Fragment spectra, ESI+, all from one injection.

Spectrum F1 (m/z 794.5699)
184.0757 / 1.000 [C12H10NO+]
611.5189 / 0.033
734.9174 / 0.039
735.5904 / 0.575
What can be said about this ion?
Likely formula C45H80NO8P ([M+H]+, ion C45H81NO8P+). Class: Glycerophospholipids. (p = 0.81). Eluted at 1075 s.

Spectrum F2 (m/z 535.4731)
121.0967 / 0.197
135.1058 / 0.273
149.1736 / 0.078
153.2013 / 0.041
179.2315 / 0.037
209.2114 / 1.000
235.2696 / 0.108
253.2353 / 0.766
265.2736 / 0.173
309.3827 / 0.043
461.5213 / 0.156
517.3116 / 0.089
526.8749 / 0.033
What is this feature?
Composition C34H63O4+; not identified further. This scan alone may not settle the call. Eluted at 1079 s.

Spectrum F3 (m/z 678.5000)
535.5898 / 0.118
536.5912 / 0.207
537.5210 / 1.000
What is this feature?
Tentative composition C44H69ClNO2+. This scan alone may not settle the call. Much of the strong signal is not assigned to this ion. Eluted at 1083 s.

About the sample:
Organism: Homo sapiens
Acquired on: LTQ Velos ETD
Preparation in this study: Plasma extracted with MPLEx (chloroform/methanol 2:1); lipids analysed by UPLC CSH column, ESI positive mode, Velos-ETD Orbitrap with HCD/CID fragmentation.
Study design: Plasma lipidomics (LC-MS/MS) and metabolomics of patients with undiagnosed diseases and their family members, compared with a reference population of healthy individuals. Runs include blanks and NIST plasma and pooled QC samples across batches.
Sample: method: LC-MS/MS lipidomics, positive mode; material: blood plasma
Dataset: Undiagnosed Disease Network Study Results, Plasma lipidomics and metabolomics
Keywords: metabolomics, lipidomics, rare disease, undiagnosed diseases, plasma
